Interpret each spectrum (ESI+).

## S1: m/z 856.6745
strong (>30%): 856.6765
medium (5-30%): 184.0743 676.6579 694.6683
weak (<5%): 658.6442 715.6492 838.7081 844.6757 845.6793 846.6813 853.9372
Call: Fragment formulas: 694.6683 C44H88NO4+, 184.0743 C5H15NO4P+. Best ion formula, uncertain: C49H95NO8P+. RT 8.6 min.

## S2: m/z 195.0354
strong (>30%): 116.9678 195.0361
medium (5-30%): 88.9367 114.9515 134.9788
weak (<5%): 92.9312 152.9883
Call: Likely inorganic or metal-containing ion. RT 8.5 min.

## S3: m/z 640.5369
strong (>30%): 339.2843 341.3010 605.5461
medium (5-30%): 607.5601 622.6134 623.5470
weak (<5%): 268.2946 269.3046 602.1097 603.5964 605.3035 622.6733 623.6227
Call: Likely inorganic or metal-containing ion. RT 9.0 min.

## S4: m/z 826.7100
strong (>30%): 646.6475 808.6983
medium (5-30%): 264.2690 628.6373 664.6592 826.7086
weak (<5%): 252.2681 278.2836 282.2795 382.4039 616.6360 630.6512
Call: Losses from the precursor: C6H12O6 to 646.6475. Composition C49H96NO8+; not identified further. RT 8.7 min.

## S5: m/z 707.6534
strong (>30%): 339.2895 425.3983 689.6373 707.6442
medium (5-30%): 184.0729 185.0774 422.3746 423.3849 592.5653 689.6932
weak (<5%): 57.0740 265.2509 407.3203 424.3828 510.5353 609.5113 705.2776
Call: Composition C45H87O5+; not identified further. This ion alone may not settle the call. RT 9.7 min.

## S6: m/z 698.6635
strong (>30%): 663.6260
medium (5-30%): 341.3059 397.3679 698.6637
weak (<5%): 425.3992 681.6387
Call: Best ion formula, uncertain: C43H88NO5+. RT 9.6 min.

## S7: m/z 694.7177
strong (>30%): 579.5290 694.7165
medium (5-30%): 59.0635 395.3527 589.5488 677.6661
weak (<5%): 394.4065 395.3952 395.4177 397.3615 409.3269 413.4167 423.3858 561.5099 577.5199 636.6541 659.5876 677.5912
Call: Likely inorganic or metal-containing ion. RT 9.4 min.

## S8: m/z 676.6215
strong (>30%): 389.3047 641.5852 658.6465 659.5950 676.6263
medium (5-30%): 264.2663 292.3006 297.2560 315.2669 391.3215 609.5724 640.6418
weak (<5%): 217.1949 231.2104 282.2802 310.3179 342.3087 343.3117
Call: Losses from the precursor: NH3 to 659.5950, H2O + NH3 to 641.5852. Best ion formula, uncertain: C43H82NO4+. RT 9.0 min.

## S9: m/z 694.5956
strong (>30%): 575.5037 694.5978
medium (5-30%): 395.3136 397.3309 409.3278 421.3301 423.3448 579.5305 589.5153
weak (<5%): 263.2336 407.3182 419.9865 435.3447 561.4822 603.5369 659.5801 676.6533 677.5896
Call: Likely formula C42H76O6 ([M+NH4]+, ion C42H80NO6+). A better scan would help confirm this. RT 8.8 min.

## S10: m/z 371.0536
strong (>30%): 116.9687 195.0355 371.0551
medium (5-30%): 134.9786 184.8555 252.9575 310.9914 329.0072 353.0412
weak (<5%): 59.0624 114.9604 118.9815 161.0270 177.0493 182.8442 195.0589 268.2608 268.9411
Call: Likely metal adduct ion. RT 9.7 min.

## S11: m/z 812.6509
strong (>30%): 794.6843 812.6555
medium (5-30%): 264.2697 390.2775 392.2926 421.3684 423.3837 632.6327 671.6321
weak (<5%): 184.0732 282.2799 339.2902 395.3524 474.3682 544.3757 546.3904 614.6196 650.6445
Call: Losses from the precursor: C2H8NO4P to 671.6321. Composition C47H91NO7P+; not identified further. Likely class: Glycerophospholipids. RT 8.8 min.

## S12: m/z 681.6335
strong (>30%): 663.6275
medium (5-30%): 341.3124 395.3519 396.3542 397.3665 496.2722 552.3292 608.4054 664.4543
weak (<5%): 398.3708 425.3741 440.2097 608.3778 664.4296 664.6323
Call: Losses from the precursor: H2O to 663.6275. Best ion formula, uncertain: C43H85O5+. RT 9.7 min.

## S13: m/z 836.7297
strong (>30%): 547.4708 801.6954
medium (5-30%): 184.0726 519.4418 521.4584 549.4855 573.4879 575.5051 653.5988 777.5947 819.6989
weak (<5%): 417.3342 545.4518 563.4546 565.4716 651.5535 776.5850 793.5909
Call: Losses from the precursor: H2O + NH3 to 801.6954. Best ion formula, uncertain: C51H98NO7+. RT 8.8 min.

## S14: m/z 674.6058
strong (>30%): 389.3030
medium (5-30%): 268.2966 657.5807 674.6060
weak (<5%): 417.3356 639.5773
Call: Losses from the precursor: NH3 to 657.5807. Best ion formula, uncertain: C43H80NO4+. This ion alone may not settle the call. RT 8.9 min.

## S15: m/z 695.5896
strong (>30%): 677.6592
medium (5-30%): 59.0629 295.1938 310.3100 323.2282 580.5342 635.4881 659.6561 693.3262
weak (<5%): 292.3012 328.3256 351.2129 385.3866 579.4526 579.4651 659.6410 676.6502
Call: Likely inorganic or metal-containing ion. RT 8.5 min.

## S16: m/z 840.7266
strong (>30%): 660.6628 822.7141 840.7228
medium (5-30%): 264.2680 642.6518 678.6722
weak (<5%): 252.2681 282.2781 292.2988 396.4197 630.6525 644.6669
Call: Peaks explained: 660.6628 C44H86NO2+, 264.2680 C18H34N+. Composition C50H98NO8+; not identified further. RT 8.9 min.

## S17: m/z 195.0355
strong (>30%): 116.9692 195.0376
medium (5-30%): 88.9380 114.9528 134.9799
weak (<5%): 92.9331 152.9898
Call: Likely inorganic or metal-containing ion. RT 9.5 min.

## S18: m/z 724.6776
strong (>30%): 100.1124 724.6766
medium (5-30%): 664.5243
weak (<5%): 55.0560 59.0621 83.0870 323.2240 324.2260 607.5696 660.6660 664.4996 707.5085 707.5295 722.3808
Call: Low-mass fragments fit 100.1124 C6H14N+. Formula candidates: C45H90NO5+ (score 0.55, explains 46%). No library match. RT 9.0 min.

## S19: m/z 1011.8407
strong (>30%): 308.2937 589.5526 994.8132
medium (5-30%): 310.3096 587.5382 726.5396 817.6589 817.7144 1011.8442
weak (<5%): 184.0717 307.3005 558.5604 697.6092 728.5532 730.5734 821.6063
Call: Main product ions: 817.7144 C47H98N2O6P+, 589.5526 C34H73N2O5+, 310.3096 C20H40NO+, 308.2937 C20H38NO+. Likely formula C59H112NO8P ([M+NH4]+, ion C59H116N2O8P+). RT 9.0 min.
Candidates for C59H112NO8P [M+NH4]+, with the chance of each: CCCCCC=CCC=CCCCCCCCC(=O)OC(COCCCCCCCCCCCCCCCCCC)COP(=O)(O)OCCNC(=O)CCCCCCCC=CCCCCCCCC, p=0.27 | something else, p=0.73

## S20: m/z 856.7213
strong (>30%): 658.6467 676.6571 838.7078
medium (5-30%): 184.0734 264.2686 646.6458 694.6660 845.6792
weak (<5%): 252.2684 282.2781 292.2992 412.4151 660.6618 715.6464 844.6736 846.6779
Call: Main product ions: 658.6467 C44H84NO2+, 264.2686 C18H34N+. Composition C50H98NO9+; not identified further. RT 8.8 min.

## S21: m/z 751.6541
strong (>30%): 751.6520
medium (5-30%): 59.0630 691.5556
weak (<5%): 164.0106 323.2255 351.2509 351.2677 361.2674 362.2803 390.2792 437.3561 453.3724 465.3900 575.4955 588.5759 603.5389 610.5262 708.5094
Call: Best ion formula, uncertain: C45H87N2O6+. This ion alone may not settle the call. RT 9.3 min.

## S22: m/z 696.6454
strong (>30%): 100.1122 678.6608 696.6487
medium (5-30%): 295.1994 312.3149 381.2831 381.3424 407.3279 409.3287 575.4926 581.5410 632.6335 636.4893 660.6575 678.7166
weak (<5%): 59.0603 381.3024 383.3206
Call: Losses from the precursor: CH2O2 + H2O to 632.6335. Composition C43H86NO5+; not identified further. A better scan would help confirm this. RT 8.5 min.

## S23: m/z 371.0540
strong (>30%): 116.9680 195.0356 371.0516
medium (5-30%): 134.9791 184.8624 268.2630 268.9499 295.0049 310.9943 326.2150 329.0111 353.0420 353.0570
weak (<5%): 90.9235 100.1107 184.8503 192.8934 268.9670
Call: Likely metal adduct ion. RT 9.4 min.

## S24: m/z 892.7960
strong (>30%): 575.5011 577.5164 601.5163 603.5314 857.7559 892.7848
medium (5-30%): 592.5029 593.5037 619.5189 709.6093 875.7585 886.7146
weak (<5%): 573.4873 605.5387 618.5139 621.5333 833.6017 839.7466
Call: Fragments: 857.7559 C55H101O6+, 839.7466 C55H99O5+, 575.5011 C37H67O4+. Likely formula C55H102O7 ([M+NH4]+, ion C55H106NO7+). RT 9.5 min.

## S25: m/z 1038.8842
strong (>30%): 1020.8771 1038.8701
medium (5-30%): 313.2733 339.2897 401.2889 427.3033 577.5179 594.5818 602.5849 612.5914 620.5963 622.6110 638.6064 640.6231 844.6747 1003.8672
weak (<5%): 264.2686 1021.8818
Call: Losses from the precursor: H2O to 1020.8771. Likely formula C62H119NO10 ([M+H]+, ion C62H120NO10+). RT 9.7 min.
Candidates for C62H119NO10 [M+H]+, with the chance of each: CCCCCCCCCCCCCC=CC(O)C(COC1OC(CO)C(O)C(O)C1OC(=O)CCCCCCCCCCCCCCC)NC(=O)C(O)CCCCCCCCCCCCCCCCCCCC, p=0.08 | CCCCCCCCCCCC=CC(O)C(COC1OC(CO)C(O)C(O)C1OC(=O)CCCCCCCCCCCCCCC)NC(=O)C(O)CCCCCCCCCCCCCCCCCCCCCC, p=0.05 | something else, p=0.87

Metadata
Source: Mus musculus
Material: sciatic nerve
Time: 36 weeks of age
Method: QTOF positive mode
Treatment: control diet
Genotype: db/+ heterozygote
Strain: BKS (C57BLKS/J)
Study: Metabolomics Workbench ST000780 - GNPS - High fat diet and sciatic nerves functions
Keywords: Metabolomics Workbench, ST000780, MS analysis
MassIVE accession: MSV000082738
